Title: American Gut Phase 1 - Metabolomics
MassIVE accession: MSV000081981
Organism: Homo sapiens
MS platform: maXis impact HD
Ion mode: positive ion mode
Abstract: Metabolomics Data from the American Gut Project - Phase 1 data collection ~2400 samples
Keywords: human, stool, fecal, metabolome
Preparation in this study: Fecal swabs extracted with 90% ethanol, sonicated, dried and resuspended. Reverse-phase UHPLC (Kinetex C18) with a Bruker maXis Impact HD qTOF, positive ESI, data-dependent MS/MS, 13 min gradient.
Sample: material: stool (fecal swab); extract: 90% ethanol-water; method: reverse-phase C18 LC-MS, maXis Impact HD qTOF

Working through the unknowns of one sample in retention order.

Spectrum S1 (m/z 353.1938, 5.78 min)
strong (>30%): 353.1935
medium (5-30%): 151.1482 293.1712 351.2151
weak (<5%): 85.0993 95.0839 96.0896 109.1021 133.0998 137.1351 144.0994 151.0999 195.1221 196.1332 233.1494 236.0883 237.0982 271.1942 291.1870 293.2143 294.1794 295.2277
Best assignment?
Best ion formula, uncertain: C17H30NaO6+.

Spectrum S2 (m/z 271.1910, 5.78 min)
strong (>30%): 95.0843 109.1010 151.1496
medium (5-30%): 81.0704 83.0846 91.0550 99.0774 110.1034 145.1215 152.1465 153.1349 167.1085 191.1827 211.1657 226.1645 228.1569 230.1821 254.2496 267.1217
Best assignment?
The ion is C15H27O4+. A better scan would help confirm this.

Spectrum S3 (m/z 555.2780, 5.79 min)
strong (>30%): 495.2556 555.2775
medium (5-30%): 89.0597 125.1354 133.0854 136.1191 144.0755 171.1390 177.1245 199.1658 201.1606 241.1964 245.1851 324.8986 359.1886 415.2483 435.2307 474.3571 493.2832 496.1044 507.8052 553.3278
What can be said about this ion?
Best ion formula, uncertain: C26H44NaO11+.

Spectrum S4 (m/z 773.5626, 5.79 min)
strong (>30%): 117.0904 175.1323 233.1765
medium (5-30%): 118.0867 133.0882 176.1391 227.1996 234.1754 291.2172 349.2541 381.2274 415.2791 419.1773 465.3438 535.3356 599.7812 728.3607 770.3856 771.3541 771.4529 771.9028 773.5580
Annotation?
[M+H]+ of C39H80O14; best candidate, uncertain: CC(O)COC(C)COC(C)COC(C)COC(C)COC(C)COC(C)COC(C)COC(C)COC(C)COC(C)COC(C)COC(C)CO. A better scan would help confirm this. (p = 0.66).
Structure candidates for C39H80O14 [M+H]+, most likely first: CC(O)COC(C)COC(C)COC(C)COC(C)COC(C)COC(C)COC(C)COC(C)COC(C)COC(C)COC(C)COC(C)CO 66%; not listed 34%

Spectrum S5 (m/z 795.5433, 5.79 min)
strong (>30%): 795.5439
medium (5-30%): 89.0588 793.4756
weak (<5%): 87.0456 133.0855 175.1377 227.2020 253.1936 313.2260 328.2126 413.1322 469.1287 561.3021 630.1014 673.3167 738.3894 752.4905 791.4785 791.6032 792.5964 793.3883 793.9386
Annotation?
Best ion formula, uncertain: C39H80NaO14+. Another ion of the same compound would help confirm this.

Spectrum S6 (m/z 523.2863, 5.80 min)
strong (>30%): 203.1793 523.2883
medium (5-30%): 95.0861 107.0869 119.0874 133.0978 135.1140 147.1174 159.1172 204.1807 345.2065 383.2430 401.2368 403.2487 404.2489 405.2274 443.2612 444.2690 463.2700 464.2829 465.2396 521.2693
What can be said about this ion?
Ion C26H44NaO9+, likely [M+Na]+ of C26H44O9; structure open. (p = 0.81)

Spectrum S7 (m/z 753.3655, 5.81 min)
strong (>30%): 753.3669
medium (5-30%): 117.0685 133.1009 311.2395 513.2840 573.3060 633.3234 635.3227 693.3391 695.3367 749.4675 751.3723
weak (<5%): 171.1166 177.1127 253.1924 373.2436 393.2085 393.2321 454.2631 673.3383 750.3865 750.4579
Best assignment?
Best ion formula, uncertain: C36H58NaO15+. A better scan would help confirm this.

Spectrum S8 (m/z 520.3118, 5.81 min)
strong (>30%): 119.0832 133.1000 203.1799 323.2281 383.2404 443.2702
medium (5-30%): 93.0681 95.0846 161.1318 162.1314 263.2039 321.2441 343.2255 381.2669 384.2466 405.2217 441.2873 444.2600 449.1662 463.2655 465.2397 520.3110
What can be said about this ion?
The ion is C25H46NO10+. A better scan would help confirm this. (p = 0.94)
